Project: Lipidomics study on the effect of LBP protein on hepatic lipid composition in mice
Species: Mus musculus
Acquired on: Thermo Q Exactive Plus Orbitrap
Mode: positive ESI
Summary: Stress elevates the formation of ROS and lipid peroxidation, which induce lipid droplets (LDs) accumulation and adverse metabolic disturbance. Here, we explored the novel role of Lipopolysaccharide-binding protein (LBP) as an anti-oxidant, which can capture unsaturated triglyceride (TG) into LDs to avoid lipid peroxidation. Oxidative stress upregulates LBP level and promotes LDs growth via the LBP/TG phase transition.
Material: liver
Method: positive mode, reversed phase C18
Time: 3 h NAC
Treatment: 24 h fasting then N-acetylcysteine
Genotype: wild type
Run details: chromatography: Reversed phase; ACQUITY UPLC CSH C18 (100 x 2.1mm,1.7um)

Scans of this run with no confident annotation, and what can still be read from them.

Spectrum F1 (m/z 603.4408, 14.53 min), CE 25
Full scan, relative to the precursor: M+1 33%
81.070:6[C6H9+] 95.086:8[C7H11+] 107.086:4[C8H11+] 109.101:7[C8H13+] 121.101:5[C9H13+] 123.117:4[C9H15+] 135.117:5[C10H15+] 149.132:7[C11H17+] 161.132:6[C12H17+] 163.148:5[C12H19+] 197.081:100[C10H13O4+] 237.112:5[C13H17O4+] 603.440:37[C40H59O4+ (precursor)]
Best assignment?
Tentative composition C40H59O4+.

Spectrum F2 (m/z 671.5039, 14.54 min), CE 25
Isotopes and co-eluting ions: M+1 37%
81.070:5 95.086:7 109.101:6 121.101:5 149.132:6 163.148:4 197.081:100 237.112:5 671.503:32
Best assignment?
Fragments with one fitting formula: 149.132 C11H17+, 109.101 C8H13+, 95.086 C7H11+. Ranked ion formulas (unconfirmed): C45H67O4+ (100% of fragment height); C33H71N2O11+ (100% of fragment height). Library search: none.

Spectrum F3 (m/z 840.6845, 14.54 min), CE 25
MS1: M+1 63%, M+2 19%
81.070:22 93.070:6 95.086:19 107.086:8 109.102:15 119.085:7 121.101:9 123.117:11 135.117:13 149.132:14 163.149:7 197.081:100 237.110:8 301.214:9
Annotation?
Fragments with one fitting formula: 163.149 C12H19+, 149.132 C11H17+, 135.117 C10H15+, 123.117 C9H15+, 121.101 C9H13+, 119.085 C9H11+, 109.102 C8H13+, 107.086 C8H11+, 95.086 C7H11+, 93.070 C7H9+, 81.070 C6H9+. No confident formula. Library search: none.

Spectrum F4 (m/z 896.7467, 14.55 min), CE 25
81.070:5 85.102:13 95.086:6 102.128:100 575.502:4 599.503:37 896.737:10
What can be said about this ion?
Fragments with one fitting formula: 102.128 C6H16N+, 95.086 C7H11+, 85.102 C6H13+, 81.070 C6H9+. No confident formula. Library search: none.

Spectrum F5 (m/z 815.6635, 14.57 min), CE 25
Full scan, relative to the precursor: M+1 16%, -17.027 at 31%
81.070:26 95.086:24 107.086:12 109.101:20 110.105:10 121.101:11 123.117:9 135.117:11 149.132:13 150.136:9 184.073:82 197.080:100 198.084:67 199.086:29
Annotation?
Fragments with one fitting formula: 149.132 C11H17+, 135.117 C10H15+, 123.117 C9H15+, 121.101 C9H13+, 109.101 C8H13+, 107.086 C8H11+, 95.086 C7H11+, 81.070 C6H9+. No confident formula. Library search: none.

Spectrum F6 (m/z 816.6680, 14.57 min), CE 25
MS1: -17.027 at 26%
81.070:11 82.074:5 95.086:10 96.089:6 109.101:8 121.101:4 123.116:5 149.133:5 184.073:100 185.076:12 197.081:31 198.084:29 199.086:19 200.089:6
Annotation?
Fragments with one fitting formula: 123.116 C9H15+, 109.101 C8H13+, 95.086 C7H11+, 81.070 C6H9+. No confident formula. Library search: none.

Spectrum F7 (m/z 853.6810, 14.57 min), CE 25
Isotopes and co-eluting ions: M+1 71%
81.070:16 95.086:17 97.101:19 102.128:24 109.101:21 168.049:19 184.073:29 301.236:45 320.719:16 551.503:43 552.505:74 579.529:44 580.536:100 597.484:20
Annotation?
Fragments with one fitting formula: 109.101 C8H13+, 102.128 C6H16N+, 97.101 C7H13+, 95.086 C7H11+, 81.070 C6H9+. No confident formula. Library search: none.

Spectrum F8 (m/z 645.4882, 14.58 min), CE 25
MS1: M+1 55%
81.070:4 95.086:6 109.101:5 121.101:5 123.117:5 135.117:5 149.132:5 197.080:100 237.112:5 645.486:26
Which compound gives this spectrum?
Ranked ion formulas (unconfirmed): C43H65O4+ (89% of fragment height). Top candidate: [M+H]+ of C43H64O4. Under C43H65O4+: fragments: 237.112 C13H17O4+, 197.080 C10H13O4+, 149.132 C11H17+, 135.117 C10H15+, 123.117 C9H15+, 121.101 C9H13+, 109.101 C8H13+, 95.086 C7H11+, 81.070 C6H9+. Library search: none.

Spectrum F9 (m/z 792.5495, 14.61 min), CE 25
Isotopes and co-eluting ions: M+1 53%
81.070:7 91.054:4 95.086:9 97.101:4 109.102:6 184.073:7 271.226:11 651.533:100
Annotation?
The ion is C45H79NO8P+.

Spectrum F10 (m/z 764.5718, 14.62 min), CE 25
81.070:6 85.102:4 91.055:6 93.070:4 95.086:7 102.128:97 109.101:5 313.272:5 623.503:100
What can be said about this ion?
Fragments with one fitting formula: 109.101 C8H13+, 102.128 C6H16N+, 95.086 C7H11+, 91.055 C7H7+, 81.070 C6H9+. No confident formula. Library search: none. The spectrum may be mixed.

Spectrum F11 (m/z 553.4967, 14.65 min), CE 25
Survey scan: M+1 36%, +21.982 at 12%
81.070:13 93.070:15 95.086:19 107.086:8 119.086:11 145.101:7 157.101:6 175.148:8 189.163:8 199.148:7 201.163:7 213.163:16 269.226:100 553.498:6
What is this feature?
The ion is C38H65O2+.

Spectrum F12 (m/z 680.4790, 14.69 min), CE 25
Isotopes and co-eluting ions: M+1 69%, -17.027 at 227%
283.262:6 301.220:11 439.201:16 495.265:98[C30H40O4P+] 551.328:94[C34H48O4P+] 607.390:100[C38H56O4P+ (C4H11N lost)] 662.677:16 663.454:66[C42H64O4P+ (NH3 lost)]
Which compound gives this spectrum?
[M+NH4]+ of C42H63O4P; probably Tris(2,4-di-tert-butylphenyl)phosphate, CC(C)(C)c1ccc(OP(=O)(Oc2ccc(C(C)(C)C)cc2C(C)(C)C)Oc2ccc(C(C)(C)C)cc2C(C)(C)C)c(C(C)(C)C)c1 or a near isomer.
Candidates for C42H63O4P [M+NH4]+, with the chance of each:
  Tris(2,4-di-tert-butylphenyl)phosphate, CC(C)(C)c1ccc(OP(=O)(Oc2ccc(C(C)(C)C)cc2C(C)(C)C)Oc2ccc(C(C)(C)C)cc2C(C)(C)C)c(C(C)(C)C)c1 35%
  tris(3,5-ditert-butylphenyl) phosphate, CC(C)(C)c1cc(OP(=O)(Oc2cc(C(C)(C)C)cc(C(C)(C)C)c2)Oc2cc(C(C)(C)C)cc(C(C)(C)C)c2)cc(C(C)(C)C)c1 4%
  not listed 61%

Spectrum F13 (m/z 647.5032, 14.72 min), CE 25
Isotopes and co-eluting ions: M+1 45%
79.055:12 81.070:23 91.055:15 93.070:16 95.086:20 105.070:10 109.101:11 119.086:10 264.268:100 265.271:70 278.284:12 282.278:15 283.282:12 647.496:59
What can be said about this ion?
Fragments with one fitting formula: 119.086 C9H11+, 109.101 C8H13+, 105.070 C8H9+, 95.086 C7H11+, 93.070 C7H9+, 91.055 C7H7+, 81.070 C6H9+, 79.055 C6H7+. Possible markers: 91.055 (benzyl or tropylium). No confident formula. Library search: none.

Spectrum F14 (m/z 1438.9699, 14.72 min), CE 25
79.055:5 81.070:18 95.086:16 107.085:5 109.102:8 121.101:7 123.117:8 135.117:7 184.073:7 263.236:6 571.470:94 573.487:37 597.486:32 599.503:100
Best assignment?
Tentative composition C79H142NO17P2+. Some main peaks are unassigned, so the spectrum may be mixed.

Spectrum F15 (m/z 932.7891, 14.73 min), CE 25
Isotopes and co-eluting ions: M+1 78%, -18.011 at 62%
81.070:28[C6H9+] 83.086:12[C6H11+] 88.113:29 95.086:28[C7H11+] 97.101:11[C7H13+] 102.128:26 109.101:17[C8H13+] 121.101:11[C9H13+] 293.210:100 577.515:12 603.537:33[C39H71O4+] 605.549:49[C39H73O4+] 631.488:40 633.500:34[C38H67NO6+•]
What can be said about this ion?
Tentative composition C57H106NO8+. This scan alone may not settle the call.

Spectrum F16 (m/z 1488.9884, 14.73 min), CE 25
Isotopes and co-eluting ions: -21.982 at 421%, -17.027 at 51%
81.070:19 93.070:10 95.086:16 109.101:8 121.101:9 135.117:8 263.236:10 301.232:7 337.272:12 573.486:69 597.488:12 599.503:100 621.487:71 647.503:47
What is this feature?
Tentative composition C83H144NO17P2+. Some main peaks are unassigned, so the spectrum may be mixed.

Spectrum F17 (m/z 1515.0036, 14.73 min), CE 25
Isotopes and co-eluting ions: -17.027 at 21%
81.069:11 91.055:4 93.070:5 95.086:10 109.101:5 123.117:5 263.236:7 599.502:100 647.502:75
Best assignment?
Tentative composition C85H146NO17P2+. Some main peaks are unassigned, so the spectrum may be mixed.

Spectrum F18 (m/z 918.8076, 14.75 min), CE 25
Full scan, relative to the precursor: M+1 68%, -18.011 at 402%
81.070:55[C6H9+] 88.112:54 95.086:70[C7H11+] 102.128:50 109.101:48[C8H13+] 243.211:36[C18H27+] 261.221:76[C18H29O+] 301.226:56 337.274:38[C21H37O3+] 573.488:72[C37H65O4+] 577.521:78[C37H69O4+] 599.506:100 603.527:39 605.542:42
Annotation?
Tentative composition C57H108NO7+. This scan alone may not settle the call.

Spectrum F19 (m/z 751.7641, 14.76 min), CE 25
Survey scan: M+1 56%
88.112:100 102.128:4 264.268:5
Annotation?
Fragments with one fitting formula: 88.112 C5H14N+. Ranked ion formulas (unconfirmed): C48H99N2O3+ (60% of fragment height). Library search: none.

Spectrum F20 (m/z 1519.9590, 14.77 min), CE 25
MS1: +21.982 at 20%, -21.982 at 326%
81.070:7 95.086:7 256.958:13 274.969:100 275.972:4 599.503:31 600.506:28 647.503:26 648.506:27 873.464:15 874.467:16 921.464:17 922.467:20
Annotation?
Likely the lipid CL 76:12 (C85H142O17P2, [M+Na]+). Some main peaks are unassigned, so the spectrum may be mixed.

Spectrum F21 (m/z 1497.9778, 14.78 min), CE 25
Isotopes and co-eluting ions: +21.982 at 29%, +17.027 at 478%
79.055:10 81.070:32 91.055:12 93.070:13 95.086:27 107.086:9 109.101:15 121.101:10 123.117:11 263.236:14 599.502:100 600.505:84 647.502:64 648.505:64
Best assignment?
The ion is C85H143O17P2+. Some main peaks are unassigned, so the spectrum may be mixed.

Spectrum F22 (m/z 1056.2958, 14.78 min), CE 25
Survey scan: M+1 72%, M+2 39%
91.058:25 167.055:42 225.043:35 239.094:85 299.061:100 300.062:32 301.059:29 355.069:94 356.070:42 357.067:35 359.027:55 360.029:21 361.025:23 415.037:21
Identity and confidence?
Likely siloxane background ion.

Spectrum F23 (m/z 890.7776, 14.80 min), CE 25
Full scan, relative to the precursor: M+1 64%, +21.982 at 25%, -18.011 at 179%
81.070:40[C6H9+] 93.070:23[C7H9+] 95.086:43[C7H11+] 109.101:33[C8H13+] 121.101:28[C9H13+] 135.117:25[C10H15+] 261.220:30 337.273:100[C21H37O3+] 545.455:26[C35H61O4+] 577.517:54[C37H69O4+] 593.525:28 599.502:27 617.508:23 855.742:64[C55H99O6+ (H2O + NH3 lost)]
What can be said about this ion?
Tentative composition C55H104NO7+.

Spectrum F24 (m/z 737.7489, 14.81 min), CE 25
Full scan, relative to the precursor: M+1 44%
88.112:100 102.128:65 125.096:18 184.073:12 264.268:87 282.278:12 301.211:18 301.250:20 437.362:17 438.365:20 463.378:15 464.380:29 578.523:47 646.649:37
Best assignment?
Fragments with one fitting formula: 102.128 C6H16N+, 88.112 C5H14N+. No confident formula. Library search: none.

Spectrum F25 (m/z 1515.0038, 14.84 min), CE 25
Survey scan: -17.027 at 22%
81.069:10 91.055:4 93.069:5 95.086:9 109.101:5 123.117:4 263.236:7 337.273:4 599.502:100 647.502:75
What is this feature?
Tentative composition C85H146NO17P2+. Some main peaks are unassigned, so the spectrum may be mixed.

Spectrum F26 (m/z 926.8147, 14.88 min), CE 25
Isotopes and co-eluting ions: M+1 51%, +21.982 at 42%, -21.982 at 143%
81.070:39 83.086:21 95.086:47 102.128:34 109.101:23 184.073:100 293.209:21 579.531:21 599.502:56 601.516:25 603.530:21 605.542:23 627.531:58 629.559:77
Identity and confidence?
Fragments with one fitting formula: 109.101 C8H13+, 102.128 C6H16N+, 95.086 C7H11+, 83.086 C6H11+, 81.070 C6H9+. No confident formula. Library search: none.

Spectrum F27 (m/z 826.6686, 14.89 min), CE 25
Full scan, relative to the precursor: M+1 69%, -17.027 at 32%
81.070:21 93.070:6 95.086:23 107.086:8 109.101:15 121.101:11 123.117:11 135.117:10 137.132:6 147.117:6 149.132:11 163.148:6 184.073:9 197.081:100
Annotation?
Fragments with one fitting formula: 163.148 C12H19+, 149.132 C11H17+, 147.117 C11H15+, 137.132 C10H17+, 135.117 C10H15+, 123.117 C9H15+, 121.101 C9H13+, 109.101 C8H13+, 107.086 C8H11+, 95.086 C7H11+, 93.070 C7H9+, 81.070 C6H9+. No confident formula. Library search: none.

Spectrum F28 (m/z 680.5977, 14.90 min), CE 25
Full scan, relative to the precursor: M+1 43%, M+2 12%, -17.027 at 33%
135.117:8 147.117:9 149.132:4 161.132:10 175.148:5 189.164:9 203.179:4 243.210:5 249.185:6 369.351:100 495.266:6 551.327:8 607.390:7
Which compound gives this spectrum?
Ranked ion formulas (unconfirmed): C45H78NO3+ (79% of fragment height). Top candidate: [M+NH4]+ of C45H74O3. Under C45H78NO3+: fragment formulas: 369.351 C27H45+, 249.185 C16H25O2+, 243.210 C18H27+, 203.179 C15H23+, 189.164 C14H21+, 175.148 C13H19+, 161.132 C12H17+, 149.132 C11H17+, 147.117 C11H15+, 135.117 C10H15+. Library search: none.

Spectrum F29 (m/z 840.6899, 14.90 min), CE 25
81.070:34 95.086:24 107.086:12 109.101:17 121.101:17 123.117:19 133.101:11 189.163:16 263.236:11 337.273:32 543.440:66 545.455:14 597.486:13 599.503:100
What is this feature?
Fragments with one fitting formula: 133.101 C10H13+, 123.117 C9H15+, 121.101 C9H13+, 109.101 C8H13+, 107.086 C8H11+, 95.086 C7H11+, 81.070 C6H9+. No confident formula. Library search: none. The spectrum may be mixed.
